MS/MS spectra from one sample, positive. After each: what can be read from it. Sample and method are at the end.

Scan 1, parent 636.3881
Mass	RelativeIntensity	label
86.0970	14	C5H12N+
184.0734	100
636.3821	12
Identity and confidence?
Tentative composition C31H59NO10P+. Eluted at 5.7 min.

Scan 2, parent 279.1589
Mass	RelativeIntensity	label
57.0708	13	C4H9+
149.0234	100	C8H5O3+
256.0027	15
What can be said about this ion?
[M+H]+ of C16H22O4; a weak lead is Dibutyl phthalate, CCCCOC(=O)c1ccccc1C(=O)OCCCC or something close to it. Likely class: Benzene and substituted derivatives. Eluted at 5.4 min.
Candidates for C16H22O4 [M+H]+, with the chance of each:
- Dibutyl phthalate, CCCCOC(=O)c1ccccc1C(=O)OCCCC 41%
- Diisobutyl phthalate, CC(C)COC(=O)c1ccccc1C(=O)OCC(C)C 15%
- MEHP, CCCCC(CC)COC(=O)c1ccccc1C(=O)O 6%
- Octyl hydrogen phthalate, CCCCCCCCOC(=O)c1ccccc1C(=O)O 4%
- none of these 34%

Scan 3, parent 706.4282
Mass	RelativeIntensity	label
86.0972	10	C5H12N+
124.9999	4
184.0733	100
706.4255	33	precursor
What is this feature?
Tentative composition C35H65NO11P+. Eluted at 4.9 min.

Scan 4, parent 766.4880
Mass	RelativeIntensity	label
86.0970	10	C5H12N+
125.0003	4
184.0734	100
766.4820	18	precursor
Annotation?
Tentative composition C38H73NO12P+. Eluted at 5.2 min.
Candidates, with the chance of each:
- CCCCCCCCCCOC(=O)CCCC(=O)OCC(COP(=O)([O-])OCC[N+](C)(C)C)OC(=O)CCCC(=O)OCCCCCCCCCC as [M+H]+ 17%
- CCCCCCCOC(=O)CCCCCCC(=O)OCC(COP(=O)(O)OCC[N+](C)(C)C)OC(=O)CCCCCCC(=O)OCCCCCCC as [M]+ 9%
- none of these 74%

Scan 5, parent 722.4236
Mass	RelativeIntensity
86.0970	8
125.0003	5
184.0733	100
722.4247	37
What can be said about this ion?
Ranked ion formulas (unconfirmed): C35H65NO12P+ (score 0.87, explains 94%). The first would be C35H64NO12P as [M+H]+. Small ions: 86.0970 C5H12N+. Eluted at 5.7 min.

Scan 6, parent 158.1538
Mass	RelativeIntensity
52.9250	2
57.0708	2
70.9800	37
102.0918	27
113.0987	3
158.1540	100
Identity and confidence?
C9H20NO+; most likely C9H19NO as [M+H]+. No structure assigned. Eluted at 5.7 min.

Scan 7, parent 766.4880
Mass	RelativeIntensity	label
86.0971	10	C5H12N+
125.0002	6
184.0733	100
766.4862	18	precursor
Best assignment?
Tentative composition C38H73NO12P+. Eluted at 5.8 min.
Candidates, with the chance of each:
- CCCCCCCCCCOC(=O)CCCC(=O)OCC(COP(=O)([O-])OCC[N+](C)(C)C)OC(=O)CCCC(=O)OCCCCCCCCCC as [M+H]+ 17%
- CCCCCCCOC(=O)CCCCCCC(=O)OCC(COP(=O)(O)OCC[N+](C)(C)C)OC(=O)CCCCCCC(=O)OCCCCCCC as [M]+ 9%
- none of these 74%

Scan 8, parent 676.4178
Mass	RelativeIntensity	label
86.0972	11	C5H12N+
184.0734	100
676.4211	29	precursor
Best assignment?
Probably PC 26:3;O2, C34H62NO10P, as [M+H]+. Eluted at 5.4 min.

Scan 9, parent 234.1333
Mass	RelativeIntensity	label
71.1000	31
71.1044	15
111.0444	8	C6H7O2+
155.0704	16	C8H11O3+ (loss of C2H9NO2)
173.0813	23	C8H13O4+ (loss of C2H7NO)
217.1070	100	C10H17O5+ (loss of NH3)
What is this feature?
[M+NH4]+ of C10H16O5; probably Lactone G (AA-DEG), O=C1CCCCC(=O)OCCOCCO1 or a near isomer. Eluted at 4.9 min.
Candidates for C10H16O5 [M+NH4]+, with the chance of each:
- Lactone G (AA-DEG), O=C1CCCCC(=O)OCCOCCO1 41%
- none of these 59%

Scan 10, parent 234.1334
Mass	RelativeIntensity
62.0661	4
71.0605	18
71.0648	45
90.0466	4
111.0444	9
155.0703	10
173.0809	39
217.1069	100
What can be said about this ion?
Composition C10H20NO5+; not identified further. Eluted at 5.6 min.

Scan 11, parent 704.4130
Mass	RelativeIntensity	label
86.0970	11	C5H12N+
124.9999	4
184.0734	100
704.4136	46	precursor
What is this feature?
Tentative composition C35H63NO11P+. Eluted at 5.7 min.

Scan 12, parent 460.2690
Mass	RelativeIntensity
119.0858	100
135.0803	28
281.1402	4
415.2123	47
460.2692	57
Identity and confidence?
Losses from the precursor: C2H7N to 415.2123. Small ions: 119.0858 C9H11+. Eluted at 5.3 min.

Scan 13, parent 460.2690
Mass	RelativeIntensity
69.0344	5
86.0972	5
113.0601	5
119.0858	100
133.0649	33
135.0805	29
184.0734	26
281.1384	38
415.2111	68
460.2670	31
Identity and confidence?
Small ions: 119.0858 C9H11+, 113.0601 C6H9O2+, 69.0344 C4H5O+. Eluted at 6.0 min.

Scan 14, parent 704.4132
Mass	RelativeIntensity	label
86.0970	11	C5H12N+
124.9999	5
184.0734	100
704.4136	42	precursor
What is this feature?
Tentative composition C35H63NO11P+. Eluted at 5.2 min.

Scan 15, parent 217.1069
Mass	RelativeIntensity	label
62.9452	5
89.0604	8	C4H9O2+
111.0446	51	C6H7O2+
117.8691	6
120.0577	5
129.0550	7	C6H9O3+ (loss of C4H8O2)
155.0704	80	C8H11O3+ (loss of C2H6O2)
173.0810	100	C8H13O4+ (loss of C2H4O)
217.1069	80	precursor
What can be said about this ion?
Tentatively Lactone G (AA-DEG), O=C1CCCCC(=O)OCCOCCO1 (C10H16O5, [M+H]+). A better scan would help confirm this. Eluted at 5.3 min.
Candidates, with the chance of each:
- Lactone G (AA-DEG), O=C1CCCCC(=O)OCCOCCO1 as [M+H]+ 63%
- bis(2-hydroxyethyl) hexanedioate, O=C(CCCCC(=O)OCCO)OCCO as [M+H-H2O]+ 6%
- 6-[2-(2-hydroxyethoxy)ethoxy]-6-oxohexanoic acid, O=C(O)CCCCC(=O)OCCOCCO as [M+H-H2O]+ 5%
- none of these 26%

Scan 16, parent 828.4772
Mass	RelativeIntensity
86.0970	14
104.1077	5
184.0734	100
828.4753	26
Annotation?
Small ions: 104.1077 C5H14NO+, 86.0970 C5H12N+. Eluted at 6.0 min.

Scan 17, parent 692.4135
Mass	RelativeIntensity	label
86.0970	10	C5H12N+
125.0003	5
184.0734	100
674.3979	5
692.4128	33	precursor
What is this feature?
C34H63NO11P+; most likely C34H62NO11P as [M+H]+. No structure assigned. Likely class: Glycerophospholipids. Eluted at 4.8 min.

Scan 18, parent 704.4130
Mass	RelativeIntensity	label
86.0971	12	C5H12N+
125.0001	5
184.0734	100
704.4136	44	precursor
Which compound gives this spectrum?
Tentative composition C35H63NO11P+. Eluted at 5.6 min.

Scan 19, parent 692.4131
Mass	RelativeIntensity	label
86.0970	11	C5H12N+
124.9997	5
184.0734	100
674.4022	6
692.4143	38	precursor
Identity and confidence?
C34H63NO11P+; most likely C34H62NO11P as [M+H]+. No structure assigned. Likely class: Glycerophospholipids. Eluted at 5.1 min.

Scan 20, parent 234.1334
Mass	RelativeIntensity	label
111.0443	8	C6H7O2+
132.8692	4
155.0704	24	C8H11O3+ (loss of C2H9NO2)
171.9903	4
173.0808	34	C8H13O4+ (loss of C2H7NO)
217.1070	100	C10H17O5+ (loss of NH3)
What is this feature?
[M+NH4]+ of C10H16O5; probably Lactone G (AA-DEG), O=C1CCCCC(=O)OCCOCCO1 or a near isomer. Eluted at 5.2 min.
Candidates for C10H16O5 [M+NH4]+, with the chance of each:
- Lactone G (AA-DEG), O=C1CCCCC(=O)OCCOCCO1 42%
- none of these 58%

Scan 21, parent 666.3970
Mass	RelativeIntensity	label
86.0971	11	C5H12N+
184.0734	100
666.4013	33	precursor
Identity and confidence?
A weak lead: PC 24:2;O3, C32H60NO11P, [M+H]+. Eluted at 5.4 min.

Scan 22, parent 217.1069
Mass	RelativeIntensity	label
111.0443	51	C6H7O2+
129.0545	10	C6H9O3+ (loss of C4H8O2)
155.0703	67	C8H11O3+ (loss of C2H6O2)
173.0808	87	C8H13O4+ (loss of C2H4O)
205.1741	6
217.1068	100	precursor
What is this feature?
Tentatively Lactone G (AA-DEG), O=C1CCCCC(=O)OCCOCCO1 (C10H16O5, [M+H]+). A better scan would help confirm this. Eluted at 5.9 min.
Candidates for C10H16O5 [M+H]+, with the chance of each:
- Lactone G (AA-DEG), O=C1CCCCC(=O)OCCOCCO1 58%
- none of these 42%

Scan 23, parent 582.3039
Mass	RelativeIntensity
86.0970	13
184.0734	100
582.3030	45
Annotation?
Ranked ion formulas (unconfirmed): C26H49NO11P+ (score 0.39, explains 89%); C31H45NNaO8+ (score 0.13, explains 89%). Small ions: 86.0970 C5H12N+. Eluted at 5.0 min.

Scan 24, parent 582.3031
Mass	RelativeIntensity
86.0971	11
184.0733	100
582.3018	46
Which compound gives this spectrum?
Ranked ion formulas (unconfirmed): C31H45NNaO8+ (score 0.46, explains 88%). Small ions: 86.0971 C5H12N+. Eluted at 5.5 min.

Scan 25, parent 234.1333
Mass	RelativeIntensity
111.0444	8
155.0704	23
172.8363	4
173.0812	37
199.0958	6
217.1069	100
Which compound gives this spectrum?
Composition C10H20NO5+; not identified further. Eluted at 5.0 min.

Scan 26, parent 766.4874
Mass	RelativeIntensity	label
86.0969	11	C5H12N+
184.0733	100
766.4766	17
Annotation?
Tentative composition C38H73NO12P+. Eluted at 4.9 min.
Candidates, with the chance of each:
- CCCCCCCCCCOC(=O)CCCC(=O)OCC(COP(=O)([O-])OCC[N+](C)(C)C)OC(=O)CCCC(=O)OCCCCCCCCCC as [M+H]+ 17%
- CCCCCCCOC(=O)CCCCCCC(=O)OCC(COP(=O)(O)OCC[N+](C)(C)C)OC(=O)CCCCCCC(=O)OCCCCCCC as [M]+ 9%
- none of these 74%

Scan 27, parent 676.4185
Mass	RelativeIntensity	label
71.0938	7
71.0981	15
86.0970	13	C5H12N+
184.0735	100
676.4177	29	precursor
What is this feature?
Probably PC 26:3;O2, C34H62NO10P, as [M+H]+. Eluted at 5.8 min.

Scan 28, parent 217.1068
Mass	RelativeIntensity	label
89.0604	11	C4H9O2+
101.0603	8	C5H9O2+
111.0445	49	C6H7O2+
129.0550	7	C6H9O3+ (loss of C4H8O2)
155.0702	100	C8H11O3+ (loss of C2H6O2)
173.0811	98	C8H13O4+ (loss of C2H4O)
199.0967	21	C10H15O4+ (loss of H2O)
217.1071	100	precursor
Annotation?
Tentatively Lactone G (AA-DEG), O=C1CCCCC(=O)OCCOCCO1 (C10H16O5, [M+H]+). A better scan would help confirm this. Eluted at 5.5 min.
Candidates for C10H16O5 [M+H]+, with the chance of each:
- Lactone G (AA-DEG), O=C1CCCCC(=O)OCCOCCO1 58%
- none of these 42%

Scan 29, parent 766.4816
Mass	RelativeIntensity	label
86.0970	10	C5H12N+
125.0005	4
184.0734	100
766.4861	15	precursor
Which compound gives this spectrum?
Tentative composition C38H73NO12P+. Eluted at 5.6 min.
Candidates, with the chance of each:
- CCCCCCCCCCOC(=O)CCCC(=O)OCC(COP(=O)([O-])OCC[N+](C)(C)C)OC(=O)CCCC(=O)OCCCCCCCCCC as [M+H]+ 17%
- CCCCCCCOC(=O)CCCCCCC(=O)OCC(COP(=O)(O)OCC[N+](C)(C)C)OC(=O)CCCCCCC(=O)OCCCCCCC as [M]+ 9%
- none of these 74%

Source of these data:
MS platform: Q Exactive
This injection: method: reverse phase LC, Q Exactive, positive mode; material: lipid standard mix; run type: standard
Project: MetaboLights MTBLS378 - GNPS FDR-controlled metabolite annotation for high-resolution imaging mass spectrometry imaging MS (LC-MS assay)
Tags: GNPS Metabolomics MetaboLights
